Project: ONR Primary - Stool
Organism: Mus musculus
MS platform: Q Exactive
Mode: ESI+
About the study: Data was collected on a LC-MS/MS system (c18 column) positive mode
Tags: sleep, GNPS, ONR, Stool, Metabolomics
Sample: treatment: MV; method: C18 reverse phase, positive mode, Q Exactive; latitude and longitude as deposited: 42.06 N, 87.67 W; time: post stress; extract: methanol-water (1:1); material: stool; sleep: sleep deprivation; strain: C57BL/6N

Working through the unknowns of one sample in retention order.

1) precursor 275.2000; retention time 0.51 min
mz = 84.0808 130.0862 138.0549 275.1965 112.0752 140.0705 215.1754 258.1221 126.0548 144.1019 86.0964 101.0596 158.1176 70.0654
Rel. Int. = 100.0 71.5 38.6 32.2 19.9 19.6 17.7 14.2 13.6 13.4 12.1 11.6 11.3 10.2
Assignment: By mass alone: 101.0596 C5H9O2+, 86.0964 C5H12N+, 84.0808 C5H10N+, 70.0654 C4H8N+. No confident formula. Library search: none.

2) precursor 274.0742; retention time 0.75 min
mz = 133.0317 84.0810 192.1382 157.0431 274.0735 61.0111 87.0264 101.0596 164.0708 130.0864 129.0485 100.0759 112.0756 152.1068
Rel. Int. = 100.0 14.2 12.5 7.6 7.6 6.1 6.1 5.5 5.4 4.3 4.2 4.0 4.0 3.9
ann = [C5H9O2S+ (loss of C6H7NO3)] [C5H10N+ (loss of C6H6O5S)] - - [precursor] [C2H5S+] [C4H7S+ (loss of C7H9NO5)] [C5H9O2+ (loss of C6H7NO3S)] [C9H10NO2+ (loss of C2H6O3S)] [C6H12NO2+ (loss of C5H4O3S)] - - - -
Assignment: Ion formula probably C11H16NO5S+. A better scan would help confirm this.

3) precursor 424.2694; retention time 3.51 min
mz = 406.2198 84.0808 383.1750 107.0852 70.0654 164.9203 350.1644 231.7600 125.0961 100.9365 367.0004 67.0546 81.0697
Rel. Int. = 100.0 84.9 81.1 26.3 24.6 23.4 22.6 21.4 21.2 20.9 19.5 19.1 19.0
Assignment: By mass alone: 125.0961 C8H13O+, 107.0852 C8H11+, 84.0808 C5H10N+, 81.0697 C6H9+, 70.0654 C4H8N+, 67.0546 C5H7+. No confident formula. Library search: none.

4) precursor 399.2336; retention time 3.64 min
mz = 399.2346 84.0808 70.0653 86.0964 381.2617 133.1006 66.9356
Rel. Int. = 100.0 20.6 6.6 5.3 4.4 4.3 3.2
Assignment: By mass alone: 133.1006 C10H13+, 86.0964 C5H12N+, 84.0808 C5H10N+, 70.0653 C4H8N+. No confident formula. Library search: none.

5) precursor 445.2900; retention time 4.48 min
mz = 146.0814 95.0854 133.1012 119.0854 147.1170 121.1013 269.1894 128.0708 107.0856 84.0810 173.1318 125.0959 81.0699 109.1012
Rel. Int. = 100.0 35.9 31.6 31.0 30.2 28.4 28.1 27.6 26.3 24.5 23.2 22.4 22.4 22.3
ann = [C6H12NO3+] [C7H11+] [C10H13+] [C9H11+] [C11H15+] [C9H13+] [C19H25O+ (loss of C3H16N2O6)] [C6H10NO2+] [C8H11+] [C5H10N+] [C13H17+] [C8H13O+] [C6H9+] [C8H13+]
Assignment: Ion formula probably C22H41N2O7+. Another ion of the same compound would help confirm this.

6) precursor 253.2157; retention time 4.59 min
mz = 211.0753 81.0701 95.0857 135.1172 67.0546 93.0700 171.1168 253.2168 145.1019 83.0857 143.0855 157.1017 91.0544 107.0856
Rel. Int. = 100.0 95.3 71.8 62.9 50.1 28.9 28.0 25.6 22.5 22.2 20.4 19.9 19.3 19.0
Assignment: By mass alone: 135.1172 C10H15+, 107.0856 C8H11+, 95.0857 C7H11+, 93.0700 C7H9+, 83.0857 C6H11+, 81.0701 C6H9+, 67.0546 C5H7+. No confident formula. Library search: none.

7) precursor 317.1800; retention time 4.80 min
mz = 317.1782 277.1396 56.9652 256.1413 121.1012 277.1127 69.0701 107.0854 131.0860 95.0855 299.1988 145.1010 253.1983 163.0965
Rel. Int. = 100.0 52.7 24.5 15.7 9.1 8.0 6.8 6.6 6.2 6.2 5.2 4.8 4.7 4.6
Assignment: By mass alone: 163.0965 C7H15O4+, 131.0860 C10H11+, 121.1012 C9H13+, 107.0854 C8H11+, 95.0855 C7H11+, 69.0701 C5H9+. No confident formula. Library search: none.

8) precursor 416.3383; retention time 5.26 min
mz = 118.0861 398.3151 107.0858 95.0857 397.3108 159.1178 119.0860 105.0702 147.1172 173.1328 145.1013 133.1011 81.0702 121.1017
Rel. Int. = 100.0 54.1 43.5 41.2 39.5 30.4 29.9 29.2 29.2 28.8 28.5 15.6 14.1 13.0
ann = [C5H12NO2+] - [C8H11+] [C7H11+] - - [C9H11+] [C8H9+] [C11H15+] [C13H17+] [C11H13+] [C10H13+] [C6H9+] [C9H13+]
Assignment: Ion formula probably C23H46NO5+. A better scan would help confirm this.

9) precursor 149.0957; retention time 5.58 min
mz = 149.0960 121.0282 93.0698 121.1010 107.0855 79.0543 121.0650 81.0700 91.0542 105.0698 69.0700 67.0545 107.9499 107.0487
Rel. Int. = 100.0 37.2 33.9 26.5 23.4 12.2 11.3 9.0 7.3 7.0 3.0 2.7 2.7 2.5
ann = [precursor] - [C7H9+ (loss of C3H4O)] [C9H13+ (loss of CO)] [C8H11+ (loss of C2H2O)] [C6H7+ (loss of C4H6O)] [C8H9O+ (loss of C2H4)] [C6H9+ (loss of C4H4O)] [C7H7+ (loss of C3H6O)] [C8H9+ (loss of C2H4O)] [C5H9+ (loss of C5H4O)] [C5H7+ (loss of C5H6O)] - [C7H7O+ (loss of C3H6)]
Assignment: Composition C10H13O+; not identified further.
Ranked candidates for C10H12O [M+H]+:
  Mesitaldehyde, Cc1cc(C)c(C=O)c(C)c1 0.10
  Cuminaldehyde, CC(C)c1ccc(C=O)cc1 0.03
  2,4,5-trimethylbenzaldehyde, Cc1cc(C)c(C=O)cc1C 0.03
  none of these 0.84

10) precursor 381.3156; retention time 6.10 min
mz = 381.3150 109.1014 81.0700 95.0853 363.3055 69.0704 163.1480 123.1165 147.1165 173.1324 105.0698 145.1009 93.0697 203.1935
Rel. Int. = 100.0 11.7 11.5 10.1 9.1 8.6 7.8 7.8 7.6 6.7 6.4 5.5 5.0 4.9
ann = [precursor] [C8H13+] [C6H9+] [C7H11+] [C27H39+ (loss of H2O)] [C5H9+] [C12H19+] [C9H15+] [C11H15+] [C13H17+] [C8H9+] [C11H13+] [C7H9+] -
Assignment: Composition C27H41O+; not identified further. A better scan would help confirm this.

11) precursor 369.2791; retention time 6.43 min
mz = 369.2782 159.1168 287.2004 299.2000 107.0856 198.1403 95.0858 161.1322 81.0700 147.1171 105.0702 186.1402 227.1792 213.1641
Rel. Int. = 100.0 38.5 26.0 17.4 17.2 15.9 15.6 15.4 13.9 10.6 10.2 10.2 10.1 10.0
ann = [precursor] [C12H15+] [C19H27O2+ (loss of C6H10)] [C20H27O2+ (loss of C5H10)] [C8H11+] [C15H18+•] [C7H11+] [C12H17+] [C6H9+] [C11H15+] [C8H9+] [C14H18+•] [C17H23+ (loss of C8H14O2)] [C16H21+ (loss of C9H16O2)]
Assignment: Ion formula probably C25H37O2+.

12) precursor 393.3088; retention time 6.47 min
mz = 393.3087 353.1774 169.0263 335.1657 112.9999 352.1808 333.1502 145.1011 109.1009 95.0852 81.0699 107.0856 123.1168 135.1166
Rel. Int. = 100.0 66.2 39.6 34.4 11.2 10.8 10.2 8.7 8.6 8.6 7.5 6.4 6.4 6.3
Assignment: By mass alone: 145.1011 C11H13+, 135.1166 C10H15+, 123.1168 C9H15+, 109.1009 C8H13+, 107.0856 C8H11+, 95.0852 C7H11+, 81.0699 C6H9+. No confident formula. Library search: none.

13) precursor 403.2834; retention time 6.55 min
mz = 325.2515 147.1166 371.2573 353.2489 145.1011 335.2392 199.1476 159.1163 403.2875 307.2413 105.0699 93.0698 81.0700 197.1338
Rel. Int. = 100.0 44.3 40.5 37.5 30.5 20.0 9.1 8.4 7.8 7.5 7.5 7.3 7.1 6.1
ann = [C23H33O+ (loss of C2H6O3)] [C11H15+] [C24H35O3+ (loss of CH4O)] - [C11H13+] - [C15H19+] [C12H15+] [precursor] [C23H31+ (loss of C2H8O4)] [C8H9+] [C7H9+] [C6H9+] -
Assignment: C25H39O4+; most likely C25H38O4 as [M+H]+. No structure assigned. Class: Steroids and steroid derivatives.
Ranked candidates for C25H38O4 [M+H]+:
  COC(=O)CCC(C)C1CCC2C3CCC4CC(=O)CCC4(C)C3CC(=O)C12C 0.43
  5beta-Cholanic acid 3,7-dione methyl ester, COC(=O)CCC(C)C1CCC2C3C(=O)CC4CC(=O)CCC4(C)C3CCC12C 0.06
  none of these 0.51

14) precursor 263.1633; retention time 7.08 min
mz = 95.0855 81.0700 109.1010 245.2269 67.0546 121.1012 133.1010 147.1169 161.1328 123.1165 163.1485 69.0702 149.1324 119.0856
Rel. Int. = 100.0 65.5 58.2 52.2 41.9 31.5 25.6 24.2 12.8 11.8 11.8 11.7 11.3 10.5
ann = [C7H11+ (loss of C9H12O3)] [C6H9+ (loss of C10H14O3)] [C8H13+ (loss of C8H10O3)] - [C5H7+ (loss of C11H16O3)] [C9H13+ (loss of C7H10O3)] [C10H13+ (loss of C6H10O3)] [C11H15+ (loss of C5H8O3)] [C12H17+ (loss of C4H6O3)] [C9H15+ (loss of C7H8O3)] [C12H19+ (loss of C4H4O3)] [C5H9+ (loss of C11H14O3)] [C11H17+ (loss of C5H6O3)] [C9H11+ (loss of C7H12O3)]
Assignment: Ion formula probably C16H23O3+. A better scan would help confirm this.

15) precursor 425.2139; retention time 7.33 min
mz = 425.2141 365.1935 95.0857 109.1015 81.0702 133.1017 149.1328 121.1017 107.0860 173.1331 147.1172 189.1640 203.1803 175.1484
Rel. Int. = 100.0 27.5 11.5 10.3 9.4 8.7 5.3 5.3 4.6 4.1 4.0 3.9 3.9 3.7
ann = [precursor] [C18H30NaO6+ (loss of C2H4O2)] [C7H11+] [C8H13+] [C6H9+] [C10H13+] [C11H17+] [C9H13+] [C8H11+] [C13H17+] [C11H15+] [C14H21+] [C15H23+] [C13H19+]
Assignment: C20H34NaO8+; most likely C20H34O8 as [M+Na]+. No structure assigned.
